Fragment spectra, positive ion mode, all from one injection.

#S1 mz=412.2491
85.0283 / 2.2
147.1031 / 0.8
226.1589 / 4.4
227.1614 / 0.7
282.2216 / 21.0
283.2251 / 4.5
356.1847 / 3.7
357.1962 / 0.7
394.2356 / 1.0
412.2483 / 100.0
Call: Low-mass fragments fit 85.0283 C4H5O2+. Formula candidates: C25H34NO4+ 0.74. The first would be C25H33NO4 as [M+H]+. Elutes at 8.2 min.

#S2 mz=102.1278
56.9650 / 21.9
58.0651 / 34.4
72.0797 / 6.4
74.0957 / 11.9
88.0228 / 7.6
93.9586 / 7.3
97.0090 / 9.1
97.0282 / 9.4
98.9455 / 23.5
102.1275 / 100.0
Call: Neutral losses: C2H4 to 74.0957. Tentatively Triethylamine, CCN(CC)CC (C6H15N, [M+H]+). Elutes at 8.1 min.

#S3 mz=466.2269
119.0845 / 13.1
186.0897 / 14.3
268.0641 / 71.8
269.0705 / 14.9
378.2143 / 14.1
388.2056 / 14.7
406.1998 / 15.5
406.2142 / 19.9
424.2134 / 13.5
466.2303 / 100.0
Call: No confident match or formula. Elutes at 8.1 min.

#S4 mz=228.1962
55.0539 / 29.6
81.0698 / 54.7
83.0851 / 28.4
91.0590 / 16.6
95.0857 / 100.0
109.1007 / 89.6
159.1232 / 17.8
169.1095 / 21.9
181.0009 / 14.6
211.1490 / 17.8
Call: Tentative composition C13H26NO2+. Elutes at 8.4 min.

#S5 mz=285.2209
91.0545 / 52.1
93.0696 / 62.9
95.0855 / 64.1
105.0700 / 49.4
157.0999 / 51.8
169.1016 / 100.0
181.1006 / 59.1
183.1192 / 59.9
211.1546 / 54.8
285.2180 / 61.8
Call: Low-mass fragments fit 169.1016 C13H13+, 105.0700 C8H9+, 95.0855 C7H11+, 93.0696 C7H9+, 91.0545 C7H7+. Possible markers: 91.0545 (benzyl or tropylium). Formula candidates: C20H29O+ 0.51. Elutes at 8.4 min.

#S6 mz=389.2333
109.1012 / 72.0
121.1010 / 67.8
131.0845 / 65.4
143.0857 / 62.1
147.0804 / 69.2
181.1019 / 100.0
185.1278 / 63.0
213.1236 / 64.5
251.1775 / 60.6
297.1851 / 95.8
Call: Tentative composition C23H33O5+. This scan alone may not settle the call. Elutes at 8.3 min.

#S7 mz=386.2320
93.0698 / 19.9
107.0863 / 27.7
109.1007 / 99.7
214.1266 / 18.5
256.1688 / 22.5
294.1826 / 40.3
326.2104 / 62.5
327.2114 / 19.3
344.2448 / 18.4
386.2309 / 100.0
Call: Neutral losses: C2H4O2 to 326.2104. Tentative composition C23H32NO4+. Elutes at 8.0 min.

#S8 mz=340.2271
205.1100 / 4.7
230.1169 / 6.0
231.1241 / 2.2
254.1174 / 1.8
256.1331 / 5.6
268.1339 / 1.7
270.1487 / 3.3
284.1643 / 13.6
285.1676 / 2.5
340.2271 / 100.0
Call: Neutral losses: C4H8 to 284.1643. Tentative composition C22H30NO2+. Elutes at 8.4 min.

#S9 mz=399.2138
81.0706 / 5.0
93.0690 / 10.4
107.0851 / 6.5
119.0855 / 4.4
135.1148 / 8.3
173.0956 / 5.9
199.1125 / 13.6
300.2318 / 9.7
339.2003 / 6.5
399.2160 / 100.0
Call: Likely formula C22H32O5 ([M+Na]+, ion C22H32NaO5+). Elutes at 8.1 min.

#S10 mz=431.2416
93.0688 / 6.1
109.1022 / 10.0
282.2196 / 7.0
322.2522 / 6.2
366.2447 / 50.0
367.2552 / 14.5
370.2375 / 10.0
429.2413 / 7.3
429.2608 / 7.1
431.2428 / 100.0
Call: Tentative composition C23H36NaO6+. This scan alone may not settle the call. Elutes at 8.2 min.

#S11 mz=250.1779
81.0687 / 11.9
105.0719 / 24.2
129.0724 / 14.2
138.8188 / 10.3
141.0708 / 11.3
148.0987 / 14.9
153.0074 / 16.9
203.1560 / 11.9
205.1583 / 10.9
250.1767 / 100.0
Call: Tentative composition C13H25NNaO2+. Another ion of the same compound would help confirm this. Elutes at 8.3 min.

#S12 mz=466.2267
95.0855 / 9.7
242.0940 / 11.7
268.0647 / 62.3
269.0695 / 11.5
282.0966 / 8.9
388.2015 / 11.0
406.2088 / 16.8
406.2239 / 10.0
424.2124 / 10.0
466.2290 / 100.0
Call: Low-mass fragments fit 95.0855 C7H11+. Elutes at 8.1 min.

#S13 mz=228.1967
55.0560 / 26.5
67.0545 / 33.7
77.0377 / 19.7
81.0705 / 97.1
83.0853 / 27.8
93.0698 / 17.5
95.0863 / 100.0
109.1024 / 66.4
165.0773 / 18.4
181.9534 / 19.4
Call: Tentative composition C13H26NO2+. This scan alone may not settle the call. Elutes at 8.4 min.
Possible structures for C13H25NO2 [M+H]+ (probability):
- 13-aminotridec-8-enoic acid, NCCCCC=CCCCCCCC(=O)O: 0.28
- not listed: 0.72

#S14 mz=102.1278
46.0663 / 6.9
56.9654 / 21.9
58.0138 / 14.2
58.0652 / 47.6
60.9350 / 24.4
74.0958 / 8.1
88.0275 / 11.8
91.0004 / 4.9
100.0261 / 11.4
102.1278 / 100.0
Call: Neutral losses: C2H4 to 74.0958, C4H8 to 46.0663. Tentatively Triethylamine, CCN(CC)CC (C6H15N, [M+H]+). Elutes at 8.4 min.

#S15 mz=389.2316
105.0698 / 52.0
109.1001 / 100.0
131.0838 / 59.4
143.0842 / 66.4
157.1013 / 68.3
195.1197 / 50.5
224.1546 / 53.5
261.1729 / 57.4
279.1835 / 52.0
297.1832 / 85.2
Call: Tentative composition C23H33O5+. Some main peaks are unassigned, so the spectrum may be mixed. Elutes at 8.3 min.

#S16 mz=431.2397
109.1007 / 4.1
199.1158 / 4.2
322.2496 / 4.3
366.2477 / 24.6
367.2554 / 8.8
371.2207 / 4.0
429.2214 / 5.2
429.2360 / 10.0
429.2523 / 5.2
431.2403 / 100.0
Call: Neutral losses: C2H4O2 to 371.2207. Tentative composition C23H36NaO6+. Elutes at 8.2 min.

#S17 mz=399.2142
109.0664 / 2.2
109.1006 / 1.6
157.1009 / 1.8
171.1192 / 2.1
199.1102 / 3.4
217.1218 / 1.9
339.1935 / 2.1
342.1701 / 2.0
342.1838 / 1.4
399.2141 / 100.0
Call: Neutral losses: C2H4O2 to 339.1935. Likely formula C22H32O5 ([M+Na]+, ion C22H32NaO5+). Elutes at 8.3 min.

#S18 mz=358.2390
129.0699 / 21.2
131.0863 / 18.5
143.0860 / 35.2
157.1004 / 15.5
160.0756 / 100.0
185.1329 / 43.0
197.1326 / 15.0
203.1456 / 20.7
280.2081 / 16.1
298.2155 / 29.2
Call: Low-mass fragments fit 157.1004 C12H13+, 143.0860 C11H11+, 131.0863 C10H11+, 129.0699 C10H9+. Formula candidates: C22H32NO3+ 0.16. Elutes at 8.2 min.

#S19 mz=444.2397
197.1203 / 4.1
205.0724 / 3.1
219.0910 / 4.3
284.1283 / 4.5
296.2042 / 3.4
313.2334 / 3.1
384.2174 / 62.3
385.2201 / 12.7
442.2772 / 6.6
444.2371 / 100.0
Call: Tentative composition C25H34NO6+. Elutes at 8.0 min.

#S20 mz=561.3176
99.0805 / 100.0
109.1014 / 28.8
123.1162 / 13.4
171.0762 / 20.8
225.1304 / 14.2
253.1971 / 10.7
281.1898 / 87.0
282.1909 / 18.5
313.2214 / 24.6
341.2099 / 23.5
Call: Low-mass fragments fit 171.0762 C7H11N2O3+, 123.1162 C9H15+, 109.1014 C8H13+. Elutes at 8.3 min.

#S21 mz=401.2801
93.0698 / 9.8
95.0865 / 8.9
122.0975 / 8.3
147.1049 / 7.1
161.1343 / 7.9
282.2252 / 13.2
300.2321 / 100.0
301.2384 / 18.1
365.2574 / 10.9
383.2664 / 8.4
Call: Tentative composition C24H37N2O3+. Elutes at 8.1 min.

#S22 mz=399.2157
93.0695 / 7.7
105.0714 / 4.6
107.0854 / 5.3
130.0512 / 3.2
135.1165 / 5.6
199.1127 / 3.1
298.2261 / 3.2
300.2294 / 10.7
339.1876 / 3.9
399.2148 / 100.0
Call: Tentative composition C24H31O5+. Elutes at 8.1 min.

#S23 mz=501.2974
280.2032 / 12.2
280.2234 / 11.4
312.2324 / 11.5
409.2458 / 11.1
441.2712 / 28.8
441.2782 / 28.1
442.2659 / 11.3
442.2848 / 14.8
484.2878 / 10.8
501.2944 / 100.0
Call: Neutral losses: C2H4O2 to 441.2782. Elutes at 8.1 min.

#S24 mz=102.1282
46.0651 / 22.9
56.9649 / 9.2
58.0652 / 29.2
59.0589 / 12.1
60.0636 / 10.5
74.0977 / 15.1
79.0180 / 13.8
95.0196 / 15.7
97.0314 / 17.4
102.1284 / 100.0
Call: Neutral losses: C2H4 to 74.0977, C4H8 to 46.0651. Low-mass fragments fit 58.0652 C3H8N+, 46.0651 C2H8N+. Elutes at 8.4 min.

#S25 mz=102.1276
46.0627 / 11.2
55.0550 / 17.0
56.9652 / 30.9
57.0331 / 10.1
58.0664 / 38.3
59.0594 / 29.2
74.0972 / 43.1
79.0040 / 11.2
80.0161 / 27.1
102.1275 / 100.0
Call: Neutral losses: C2H4 to 74.0972. Likely formula C6H15N ([M+H]+, ion C6H16N+). Elutes at 8.1 min.

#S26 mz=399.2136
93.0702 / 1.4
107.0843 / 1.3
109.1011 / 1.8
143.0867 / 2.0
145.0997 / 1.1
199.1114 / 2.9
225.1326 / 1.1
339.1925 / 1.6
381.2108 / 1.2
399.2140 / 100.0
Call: Neutral losses: C2H4O2 to 339.1925. Likely formula C22H32O5 ([M+Na]+, ion C22H32NaO5+). Elutes at 8.2 min.

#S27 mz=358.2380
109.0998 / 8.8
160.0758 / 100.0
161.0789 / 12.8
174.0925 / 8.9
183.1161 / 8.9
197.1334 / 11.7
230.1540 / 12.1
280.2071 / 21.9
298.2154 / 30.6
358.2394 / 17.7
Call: Likely formula C22H31NO3 ([M+H]+, ion C22H32NO3+). Elutes at 8.0 min.

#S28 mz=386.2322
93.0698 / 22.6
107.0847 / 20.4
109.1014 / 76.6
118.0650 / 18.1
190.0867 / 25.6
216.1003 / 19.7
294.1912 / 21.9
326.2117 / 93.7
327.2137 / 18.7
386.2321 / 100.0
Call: Neutral losses: C2H4O2 to 326.2117. Tentative composition C23H32NO4+. Elutes at 8.1 min.

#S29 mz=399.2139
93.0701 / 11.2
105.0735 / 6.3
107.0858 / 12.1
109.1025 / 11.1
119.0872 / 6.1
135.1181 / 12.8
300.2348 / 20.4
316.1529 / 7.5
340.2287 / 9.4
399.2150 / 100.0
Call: Tentative composition C22H32NaO5+. Elutes at 8.1 min.

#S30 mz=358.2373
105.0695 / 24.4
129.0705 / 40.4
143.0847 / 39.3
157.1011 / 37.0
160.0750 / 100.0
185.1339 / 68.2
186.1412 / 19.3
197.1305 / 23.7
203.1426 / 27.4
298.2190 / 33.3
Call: Low-mass fragments fit 157.1011 C12H13+, 143.0847 C11H11+, 129.0705 C10H9+, 105.0695 C8H9+. Elutes at 8.2 min.

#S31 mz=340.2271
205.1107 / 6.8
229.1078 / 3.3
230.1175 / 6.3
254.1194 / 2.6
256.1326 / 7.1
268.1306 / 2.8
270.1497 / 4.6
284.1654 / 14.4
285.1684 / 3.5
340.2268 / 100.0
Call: Neutral losses: C4H8 to 284.1654. Tentative composition C22H30NO2+. Elutes at 8.4 min.

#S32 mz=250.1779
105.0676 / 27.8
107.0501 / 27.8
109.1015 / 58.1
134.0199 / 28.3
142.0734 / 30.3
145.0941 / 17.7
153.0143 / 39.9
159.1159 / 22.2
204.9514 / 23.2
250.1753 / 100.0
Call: Neutral losses: C3H9NO2 to 159.1159. Low-mass fragments fit 159.1159 C12H15+, 109.1015 C8H13+. Elutes at 8.3 min.

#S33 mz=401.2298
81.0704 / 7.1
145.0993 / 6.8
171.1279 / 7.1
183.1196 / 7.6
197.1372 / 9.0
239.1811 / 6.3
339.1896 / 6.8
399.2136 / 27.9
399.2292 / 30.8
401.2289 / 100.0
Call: Tentative composition C22H34NaO5+. This scan alone may not settle the call. Elutes at 8.4 min.

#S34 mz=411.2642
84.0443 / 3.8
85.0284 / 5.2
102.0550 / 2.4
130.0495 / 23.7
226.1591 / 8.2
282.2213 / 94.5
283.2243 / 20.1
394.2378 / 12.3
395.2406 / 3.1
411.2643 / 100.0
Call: Neutral losses: NH3 to 394.2378, C5H7NO3 to 282.2213. Low-mass fragments fit 130.0495 C5H8NO3+, 85.0284 C4H5O2+. Formula candidates: C25H35N2O3+ 0.82. Elutes at 8.0 min.

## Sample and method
Species: Dictyotales
Acquired on: UHPLC-ESI-MS qTof
Preparation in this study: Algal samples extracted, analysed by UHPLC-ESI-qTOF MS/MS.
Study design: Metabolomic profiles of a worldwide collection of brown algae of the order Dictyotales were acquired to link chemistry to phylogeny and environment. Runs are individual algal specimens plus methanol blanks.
Study: Dictyotales metabolomes and phylogeny project
Tags: Dictyotales, Biogeography, Chemotaxonomy, Phylogeny
